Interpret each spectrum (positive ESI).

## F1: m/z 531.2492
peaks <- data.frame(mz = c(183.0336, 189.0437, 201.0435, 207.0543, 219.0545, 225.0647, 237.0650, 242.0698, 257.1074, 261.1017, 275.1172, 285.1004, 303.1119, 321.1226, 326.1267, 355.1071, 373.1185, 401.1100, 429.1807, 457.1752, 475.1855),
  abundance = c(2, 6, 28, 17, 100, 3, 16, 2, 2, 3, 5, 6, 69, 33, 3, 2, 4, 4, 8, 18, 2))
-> Candidate ion formulas, none certain: C23H39N4O8S+ 0.10. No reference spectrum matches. Elutes at 263 s.

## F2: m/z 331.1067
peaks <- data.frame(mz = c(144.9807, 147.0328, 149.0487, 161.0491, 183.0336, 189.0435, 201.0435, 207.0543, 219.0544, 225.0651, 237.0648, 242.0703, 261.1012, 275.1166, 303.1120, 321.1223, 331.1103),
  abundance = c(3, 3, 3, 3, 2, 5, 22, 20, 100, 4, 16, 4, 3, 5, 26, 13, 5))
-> Likely metal adduct ion. Elutes at 264 s.

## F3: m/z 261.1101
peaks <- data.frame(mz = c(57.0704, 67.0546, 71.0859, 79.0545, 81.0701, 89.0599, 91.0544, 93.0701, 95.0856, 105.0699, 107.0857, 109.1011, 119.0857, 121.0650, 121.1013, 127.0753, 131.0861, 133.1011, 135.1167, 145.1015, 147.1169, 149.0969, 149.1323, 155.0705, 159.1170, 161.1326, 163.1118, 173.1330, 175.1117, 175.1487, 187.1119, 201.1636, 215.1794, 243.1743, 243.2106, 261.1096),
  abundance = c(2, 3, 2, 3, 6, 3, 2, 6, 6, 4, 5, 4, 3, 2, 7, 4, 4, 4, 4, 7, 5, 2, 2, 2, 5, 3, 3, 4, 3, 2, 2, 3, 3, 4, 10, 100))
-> C13H18NaO4+; most likely C13H18O4 as [M+Na]+. No structure assigned. Elutes at 262 s.
Annotated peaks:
261.1096: precursor
187.1119: C13H15O+ (loss of H3NaO3)
175.1117: C12H15O+ (loss of CH3NaO3)
163.1118: C11H15O+ (loss of C2H3NaO3)
159.1170: C12H15+
155.0705: C8H11O3+
149.1323: C11H17+
149.0969: C10H13O+
147.1169: C11H15+
145.1015: C11H13+
135.1167: C10H15+
133.1011: C10H13+
131.0861: C10H11+
127.0753: C7H11O2+
121.1013: C9H13+
121.0650: C8H9O+
119.0857: C9H11+
109.1011: C8H13+
107.0857: C8H11+
105.0699: C8H9+
95.0856: C7H11+
93.0701: C7H9+
91.0544: C7H7+
89.0599: C4H9O2+
81.0701: C6H9+
79.0545: C6H7+
71.0859: C5H11+
67.0546: C5H7+
57.0704: C4H9+

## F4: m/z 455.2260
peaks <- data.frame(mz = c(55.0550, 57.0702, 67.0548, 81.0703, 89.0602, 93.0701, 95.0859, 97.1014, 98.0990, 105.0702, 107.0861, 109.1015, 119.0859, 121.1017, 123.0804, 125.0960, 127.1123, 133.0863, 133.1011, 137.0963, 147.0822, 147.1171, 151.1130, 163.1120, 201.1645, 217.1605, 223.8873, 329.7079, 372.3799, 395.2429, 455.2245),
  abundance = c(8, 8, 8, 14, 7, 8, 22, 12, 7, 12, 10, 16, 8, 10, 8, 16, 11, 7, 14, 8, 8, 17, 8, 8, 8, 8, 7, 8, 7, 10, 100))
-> Best ion formula, uncertain: C21H36NaO9+. This spectrum alone may not be enough to confirm it. Elutes at 263 s.
Annotated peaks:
455.2245: precursor
201.1645: C15H21+
163.1120: C11H15O+
147.1171: C11H15+
137.0963: C9H13O+
133.1011: C10H13+
133.0863: C6H13O3+
127.1123: C8H15O+
125.0960: C8H13O+
123.0804: C8H11O+
121.1017: C9H13+
119.0859: C9H11+
109.1015: C8H13+
107.0861: C8H11+
105.0702: C8H9+
97.1014: C7H13+
95.0859: C7H11+
93.0701: C7H9+
89.0602: C4H9O2+
81.0703: C6H9+
67.0548: C5H7+
57.0702: C4H9+
55.0550: C4H7+

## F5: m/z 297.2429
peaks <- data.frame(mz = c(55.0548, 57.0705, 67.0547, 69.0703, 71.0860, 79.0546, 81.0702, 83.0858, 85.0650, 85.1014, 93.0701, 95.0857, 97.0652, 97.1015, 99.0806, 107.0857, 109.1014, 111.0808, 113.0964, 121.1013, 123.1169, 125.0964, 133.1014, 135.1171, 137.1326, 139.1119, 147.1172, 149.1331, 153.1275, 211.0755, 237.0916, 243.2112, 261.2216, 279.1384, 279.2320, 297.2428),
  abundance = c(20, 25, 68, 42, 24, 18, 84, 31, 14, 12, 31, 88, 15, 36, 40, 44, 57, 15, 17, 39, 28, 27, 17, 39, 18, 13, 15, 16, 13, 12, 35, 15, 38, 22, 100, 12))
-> Tentatively the lipid FA 18:1;O2 (C18H34O4, [M+H-H2O]+). Elutes at 264 s.
Annotated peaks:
297.2428: precursor
279.2320: C18H31O2+ (loss of H2O)
261.2216: C18H29O+ (loss of 2 H2O)
243.2112: C18H27+ (loss of 3 H2O)
153.1275: C10H17O+
149.1331: C11H17+
147.1172: C11H15+
139.1119: C9H15O+
137.1326: C10H17+
135.1171: C10H15+
133.1014: C10H13+
125.0964: C8H13O+
123.1169: C9H15+
121.1013: C9H13+
113.0964: C7H13O+
111.0808: C7H11O+
109.1014: C8H13+
107.0857: C8H11+
99.0806: C6H11O+
97.1015: C7H13+
97.0652: C6H9O+
95.0857: C7H11+
93.0701: C7H9+
85.1014: C6H13+
85.0650: C5H9O+
83.0858: C6H11+
81.0702: C6H9+
79.0546: C6H7+
71.0860: C5H11+
69.0703: C5H9+
67.0547: C5H7+
57.0705: C4H9+
55.0548: C4H7+

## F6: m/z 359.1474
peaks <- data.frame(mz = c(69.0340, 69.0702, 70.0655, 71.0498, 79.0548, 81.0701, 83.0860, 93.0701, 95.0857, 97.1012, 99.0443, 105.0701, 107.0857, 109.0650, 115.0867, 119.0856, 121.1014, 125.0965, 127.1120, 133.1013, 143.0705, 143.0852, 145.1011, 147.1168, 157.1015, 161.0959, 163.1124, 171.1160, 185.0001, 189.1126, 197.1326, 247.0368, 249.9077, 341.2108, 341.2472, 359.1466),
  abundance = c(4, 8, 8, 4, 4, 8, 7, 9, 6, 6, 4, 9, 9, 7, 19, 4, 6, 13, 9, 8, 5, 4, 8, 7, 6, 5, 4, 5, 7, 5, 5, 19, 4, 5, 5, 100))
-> By mass alone: 163.1124 C11H15O+, 161.0959 C11H13O+, 157.1015 C12H13+, 147.1168 C11H15+, 145.1011 C11H13+, 143.0852 C11H11+, 143.0705 C7H11O3+, 133.1013 C10H13+, 127.1120 C8H15O+, 125.0965 C8H13O+, 121.1014 C9H13+, 119.0856 C9H11+, 115.0867 C5H11N2O+, 109.0650 C7H9O+, 107.0857 C8H11+, 105.0701 C8H9+, 99.0443 C5H7O2+, 97.1012 C7H13+, 95.0857 C7H11+, 93.0701 C7H9+, 83.0860 C6H11+, 81.0701 C6H9+, 79.0548 C6H7+, 70.0655 C4H8N+, 69.0702 C5H9+, 69.0340 C4H5O+. Commonly read as 70.0655 (proline immonium), though other structures fit. No formula scored well. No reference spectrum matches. Elutes at 262 s.

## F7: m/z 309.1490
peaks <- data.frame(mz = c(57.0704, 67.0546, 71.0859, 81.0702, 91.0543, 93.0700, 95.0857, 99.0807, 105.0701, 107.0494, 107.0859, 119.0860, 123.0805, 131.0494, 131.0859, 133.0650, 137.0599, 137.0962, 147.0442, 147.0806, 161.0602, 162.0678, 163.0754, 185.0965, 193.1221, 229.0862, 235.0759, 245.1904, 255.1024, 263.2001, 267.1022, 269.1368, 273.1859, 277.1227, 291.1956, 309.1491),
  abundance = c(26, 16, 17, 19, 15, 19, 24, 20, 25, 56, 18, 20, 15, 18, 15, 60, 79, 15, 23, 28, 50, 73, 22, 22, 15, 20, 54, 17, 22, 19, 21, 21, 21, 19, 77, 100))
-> Best ion formula, uncertain: C20H21O3+. Elutes at 263 s.
Annotated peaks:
309.1491: precursor
277.1227: C19H17O2+ (loss of CH4O)
267.1022: C17H15O3+ (loss of C3H6)
255.1024: C16H15O3+ (loss of C4H6)
235.0759: C16H11O2+ (loss of C4H10O)
229.0862: C14H13O3+ (loss of C6H8)
193.1221: C12H17O2+
185.0965: C13H13O+
163.0754: C10H11O2+
162.0678: C10H10O2+•
161.0602: C10H9O2+
147.0806: C10H11O+
147.0442: C9H7O2+
137.0962: C9H13O+
137.0599: C8H9O2+
133.0650: C9H9O+
131.0859: C10H11+
131.0494: C9H7O+
123.0805: C8H11O+
119.0860: C9H11+
107.0859: C8H11+
107.0494: C7H7O+
105.0701: C8H9+
99.0807: C6H11O+
95.0857: C7H11+
93.0700: C7H9+
91.0543: C7H7+
81.0702: C6H9+
71.0859: C5H11+
67.0546: C5H7+
57.0704: C4H9+
Possible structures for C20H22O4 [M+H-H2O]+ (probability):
Galeon, COc1cc2ccc1Oc1cc(ccc1O)CCC(=O)CCCC2: 10%
something else: 90%

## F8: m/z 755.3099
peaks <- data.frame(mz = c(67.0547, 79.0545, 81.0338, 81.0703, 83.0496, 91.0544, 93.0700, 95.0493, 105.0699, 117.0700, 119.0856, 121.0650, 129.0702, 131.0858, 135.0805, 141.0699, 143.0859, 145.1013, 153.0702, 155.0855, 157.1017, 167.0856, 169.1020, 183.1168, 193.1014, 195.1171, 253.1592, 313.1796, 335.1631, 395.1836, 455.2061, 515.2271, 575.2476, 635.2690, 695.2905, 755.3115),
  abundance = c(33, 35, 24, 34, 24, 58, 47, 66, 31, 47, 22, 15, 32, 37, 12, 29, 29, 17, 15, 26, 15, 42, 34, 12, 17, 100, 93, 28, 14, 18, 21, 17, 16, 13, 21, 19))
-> Best ion formula, uncertain: C34H52NaO17+. Another ion of the same compound would help confirm this. Elutes at 265 s.
Annotated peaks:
755.3115: precursor
695.2905: C32H48NaO15+ (loss of C2H4O2)
575.2476: C28H40NaO11+
515.2271: C26H36NaO9+
455.2061: C24H32NaO7+
395.1836: C22H28NaO5+
335.1631: C20H24NaO3+
313.1796: C20H25O3+
253.1592: C18H21O+
195.1171: C15H15+
193.1014: C15H13+
183.1168: C14H15+
169.1020: C13H13+
167.0856: C13H11+
157.1017: C12H13+
155.0855: C12H11+
153.0702: C12H9+
145.1013: C11H13+
143.0859: C11H11+
141.0699: C11H9+
135.0805: C9H11O+
131.0858: C10H11+
129.0702: C10H9+
121.0650: C8H9O+
119.0856: C9H11+
117.0700: C9H9+
105.0699: C8H9+
95.0493: C6H7O+
93.0700: C7H9+
91.0544: C7H7+
83.0496: C5H7O+
81.0703: C6H9+
81.0338: C5H5O+
79.0545: C6H7+
67.0547: C5H7+

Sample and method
Species: Homo sapiens
Instrument: Q Exactive
Run details: method: C18 reverse phase, positive ESI, Q Exactive; time: day 14; treatment: bacteriophage therapy with antibiotics; extract: methanol-water (4:1); clinical group: Staphylococcus aureus device infection; material: saliva swab
Title: Bacteriophage
Repository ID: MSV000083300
